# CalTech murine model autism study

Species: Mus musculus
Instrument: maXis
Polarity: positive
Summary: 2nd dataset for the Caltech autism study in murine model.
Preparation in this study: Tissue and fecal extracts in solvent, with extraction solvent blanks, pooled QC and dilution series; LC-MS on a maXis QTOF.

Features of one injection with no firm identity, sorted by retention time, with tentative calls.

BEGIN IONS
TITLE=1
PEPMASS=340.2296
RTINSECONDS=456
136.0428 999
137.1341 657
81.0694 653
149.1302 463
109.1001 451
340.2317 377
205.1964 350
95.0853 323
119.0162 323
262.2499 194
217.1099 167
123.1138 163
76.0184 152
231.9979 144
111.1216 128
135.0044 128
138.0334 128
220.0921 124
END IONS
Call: Best ion formula, uncertain: C19H34NO2S+.

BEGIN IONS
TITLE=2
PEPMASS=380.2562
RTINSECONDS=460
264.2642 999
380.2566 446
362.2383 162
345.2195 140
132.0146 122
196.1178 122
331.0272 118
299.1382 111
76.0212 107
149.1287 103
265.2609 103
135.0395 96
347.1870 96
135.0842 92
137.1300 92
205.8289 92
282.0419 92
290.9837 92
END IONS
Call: Best ion formula, uncertain: C18H39NO5P+.

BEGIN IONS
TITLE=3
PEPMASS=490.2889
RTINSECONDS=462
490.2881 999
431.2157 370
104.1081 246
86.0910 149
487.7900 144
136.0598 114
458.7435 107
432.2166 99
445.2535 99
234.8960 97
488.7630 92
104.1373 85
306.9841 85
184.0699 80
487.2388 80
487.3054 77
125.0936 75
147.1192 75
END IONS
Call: Likely the lipid LPC 14:0 (C22H46NO7P, [M+Na]+).

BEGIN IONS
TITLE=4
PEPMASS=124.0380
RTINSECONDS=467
124.0375 999 precursor
80.0496 114 C5H6N+
78.0316 20
102.9690 19
82.0251 15
END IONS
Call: Ion C6H6NO2+, likely [M+H]+ of C6H5NO2; structure open. This scan alone may not settle the call.
Candidates, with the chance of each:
- nicotinic acid, O=C(O)c1cccnc1 as [M+H]+ (0.42)
- Isonicotinic acid, O=C(O)c1ccncc1 as [M+H]+ (0.06)
- pyridin-1-ium-1-carboxylic acid, O=C(O)[n+]1ccccc1 as [M]+ (0.03)
- other (0.49)

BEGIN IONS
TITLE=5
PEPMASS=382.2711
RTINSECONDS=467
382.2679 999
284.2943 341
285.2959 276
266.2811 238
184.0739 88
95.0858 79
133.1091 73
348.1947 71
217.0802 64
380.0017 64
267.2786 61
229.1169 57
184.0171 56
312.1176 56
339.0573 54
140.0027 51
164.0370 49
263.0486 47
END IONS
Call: Tentatively the lipid SPBP 18:0;O2 (C18H40NO5P, [M+H]+).

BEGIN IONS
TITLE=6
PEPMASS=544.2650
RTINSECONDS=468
542.3246 999
184.0719 843 C5H15NO4P+
544.2680 808 precursor
359.2579 744 C23H35O3+
106.0478 340
173.0185 261
526.2582 238
88.0377 235 C3H6NO2+
360.2579 186
104.1062 176 C5H14NO+
159.1165 114 C12H15+
260.0528 113
124.9977 105
119.0842 103 C9H11+
372.2528 100 C23H34NO3+
98.9832 95 H4O4P+
201.1629 92 C15H21+
155.0114 89
END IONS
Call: Best ion formula, uncertain: C26H43NO9P+. Class: Glycerophospholipids.

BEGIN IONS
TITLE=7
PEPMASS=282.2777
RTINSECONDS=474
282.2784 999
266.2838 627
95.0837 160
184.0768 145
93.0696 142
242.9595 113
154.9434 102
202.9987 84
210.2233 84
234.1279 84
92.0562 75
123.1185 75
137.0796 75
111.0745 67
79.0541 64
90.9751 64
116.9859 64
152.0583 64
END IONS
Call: Best ion formula, uncertain: C18H36NO+.

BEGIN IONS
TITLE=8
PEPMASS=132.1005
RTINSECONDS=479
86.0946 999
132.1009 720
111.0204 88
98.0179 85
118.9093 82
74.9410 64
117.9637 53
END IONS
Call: Best ion formula, uncertain: C6H14NO2+. This scan alone may not settle the call.

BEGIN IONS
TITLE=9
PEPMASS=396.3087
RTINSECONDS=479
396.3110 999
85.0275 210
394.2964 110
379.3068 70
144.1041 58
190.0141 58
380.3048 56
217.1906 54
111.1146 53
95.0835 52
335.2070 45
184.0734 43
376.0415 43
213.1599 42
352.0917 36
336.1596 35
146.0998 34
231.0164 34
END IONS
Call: Best ion formula, uncertain: C23H42NO4+. This scan alone may not settle the call.

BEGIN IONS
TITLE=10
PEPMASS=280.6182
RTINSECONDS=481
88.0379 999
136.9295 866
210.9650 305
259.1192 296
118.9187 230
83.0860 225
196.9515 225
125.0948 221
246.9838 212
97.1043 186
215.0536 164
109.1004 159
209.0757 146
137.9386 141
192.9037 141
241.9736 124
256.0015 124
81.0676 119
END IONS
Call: Formula: undetermined. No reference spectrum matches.

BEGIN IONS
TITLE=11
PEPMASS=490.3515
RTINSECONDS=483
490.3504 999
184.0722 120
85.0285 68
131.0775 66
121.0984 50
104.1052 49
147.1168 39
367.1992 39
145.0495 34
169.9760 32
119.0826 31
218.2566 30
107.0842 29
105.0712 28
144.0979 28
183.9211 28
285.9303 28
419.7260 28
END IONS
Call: Low-mass fragments fit 147.1168 C11H15+, 104.1052 C5H14NO+, 85.0285 C4H5O2+. Commonly read as 104.1052 (choline), though other structures fit. Formula: undetermined. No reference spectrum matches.

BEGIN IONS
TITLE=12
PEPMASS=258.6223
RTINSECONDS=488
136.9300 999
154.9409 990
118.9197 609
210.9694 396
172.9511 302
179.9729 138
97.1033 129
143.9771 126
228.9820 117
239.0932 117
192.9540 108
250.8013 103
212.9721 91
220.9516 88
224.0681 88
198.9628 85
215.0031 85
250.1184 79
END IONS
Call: Likely inorganic or metal-containing ion.

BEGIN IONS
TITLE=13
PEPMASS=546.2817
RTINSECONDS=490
546.2803 999 precursor
361.2723 970 C23H37O3+
106.0482 422 C3H8NO3+
528.2697 274 C26H43NO8P+
184.0729 254 C5H15NO4P+
88.0380 247 C3H6NO2+
287.2342 240 C20H31O+
362.2751 223
173.0192 219 C3H10O6P+
505.2312 190
544.3375 185
441.2392 164 C23H38O6P+
503.1873 127
269.2265 122 C20H29+
374.2669 107 C23H36NO3+
260.0506 92 C6H15NO8P+
98.9836 83 H4O4P+
119.0837 82 C9H11+
END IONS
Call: Likely the lipid LPS 20:4 (C26H44NO9P, [M+H]+).

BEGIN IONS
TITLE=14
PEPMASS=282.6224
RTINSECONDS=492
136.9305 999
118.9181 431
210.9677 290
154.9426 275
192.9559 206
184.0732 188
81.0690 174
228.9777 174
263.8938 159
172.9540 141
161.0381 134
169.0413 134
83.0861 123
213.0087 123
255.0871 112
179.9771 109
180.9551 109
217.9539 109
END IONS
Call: Likely inorganic or metal-containing ion. This scan alone may not settle the call.

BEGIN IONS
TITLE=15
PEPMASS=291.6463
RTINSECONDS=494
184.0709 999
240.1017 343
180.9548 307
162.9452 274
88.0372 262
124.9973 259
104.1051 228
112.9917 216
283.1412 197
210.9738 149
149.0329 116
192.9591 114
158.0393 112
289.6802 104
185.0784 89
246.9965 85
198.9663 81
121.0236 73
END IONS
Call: Formula: undetermined. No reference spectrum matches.
